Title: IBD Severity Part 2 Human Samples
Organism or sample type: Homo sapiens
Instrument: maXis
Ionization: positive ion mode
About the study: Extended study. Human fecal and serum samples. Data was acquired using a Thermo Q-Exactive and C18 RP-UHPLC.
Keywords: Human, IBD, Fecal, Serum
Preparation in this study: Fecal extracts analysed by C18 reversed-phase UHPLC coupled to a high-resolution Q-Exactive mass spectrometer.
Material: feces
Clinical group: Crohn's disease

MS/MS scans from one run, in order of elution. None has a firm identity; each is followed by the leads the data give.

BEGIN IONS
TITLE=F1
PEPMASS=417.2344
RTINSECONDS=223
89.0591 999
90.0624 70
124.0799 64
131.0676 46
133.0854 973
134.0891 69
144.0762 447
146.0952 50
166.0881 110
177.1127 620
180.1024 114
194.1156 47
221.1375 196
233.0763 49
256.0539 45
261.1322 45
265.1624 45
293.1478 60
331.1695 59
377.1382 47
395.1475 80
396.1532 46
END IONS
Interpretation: Likely magnesium adduct ion: MgC13H37N4O9+. Confidence 0.59.

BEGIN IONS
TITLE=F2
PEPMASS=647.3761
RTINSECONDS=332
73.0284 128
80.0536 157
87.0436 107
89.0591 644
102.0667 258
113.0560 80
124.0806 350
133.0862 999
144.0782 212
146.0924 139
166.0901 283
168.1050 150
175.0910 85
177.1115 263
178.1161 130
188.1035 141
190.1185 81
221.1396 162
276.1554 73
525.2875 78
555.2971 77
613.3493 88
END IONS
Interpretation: Ion formula probably C34H56NaO10+. The call may need more than this one scan. Confidence 0.63.
Peak formulas, by exact mass: 113.0560: C4H10NaO2+ | 87.0436: C4H7O2+ | 73.0284: C3H5O2+

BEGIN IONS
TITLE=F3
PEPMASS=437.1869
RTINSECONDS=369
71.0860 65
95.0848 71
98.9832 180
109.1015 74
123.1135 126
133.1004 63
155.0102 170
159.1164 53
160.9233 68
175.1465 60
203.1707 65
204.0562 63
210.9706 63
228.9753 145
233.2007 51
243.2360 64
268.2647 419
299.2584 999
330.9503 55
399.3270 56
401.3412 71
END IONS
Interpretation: Ion formula probably C23H26ClN6O+. The call may need more than this one scan. Some main peaks are unassigned, so the spectrum may be mixed.

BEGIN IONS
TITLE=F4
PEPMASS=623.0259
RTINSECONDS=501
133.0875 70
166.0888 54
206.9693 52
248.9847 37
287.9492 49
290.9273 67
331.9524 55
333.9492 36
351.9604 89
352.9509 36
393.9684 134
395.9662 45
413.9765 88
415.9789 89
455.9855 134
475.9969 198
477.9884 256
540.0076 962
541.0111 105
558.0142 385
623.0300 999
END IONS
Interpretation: Likely inorganic or metal-containing ion. Confidence 0.80.

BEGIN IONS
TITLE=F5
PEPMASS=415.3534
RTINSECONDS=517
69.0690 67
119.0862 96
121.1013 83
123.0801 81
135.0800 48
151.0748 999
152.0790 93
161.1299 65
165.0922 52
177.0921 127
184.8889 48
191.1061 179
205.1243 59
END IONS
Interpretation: Ion formula probably C28H47O2+. Likely class: Prenol lipids. Confidence 0.87.
Peak formulas, by exact mass: 191.1061: C12H15O2+ | 177.0921: C11H13O2+ | 161.1299: C12H17+ | 151.0748: C9H11O2+ | 135.0800: C9H11O+ | 123.0801: C8H11O+ | 121.1013: C9H13+ | 119.0862: C9H11+ | 69.0690: C5H9+
Ranked candidates for C28H46O2 [M+H]+: CC(C)=CCCC(C)CCCC(C)CCCC1(C)CCc2cc(O)c(C)c(C)c2O1 (0.28) | CC(C)=CCCC(C)CCCC(C)CCCC1(C)CCc2c(C)c(O)cc(C)c2O1 (0.13) | other (0.59)

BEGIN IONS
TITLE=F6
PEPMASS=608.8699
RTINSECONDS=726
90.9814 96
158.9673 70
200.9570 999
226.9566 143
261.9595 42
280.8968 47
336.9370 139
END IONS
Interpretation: Likely inorganic or metal-containing ion. Confidence 0.80.
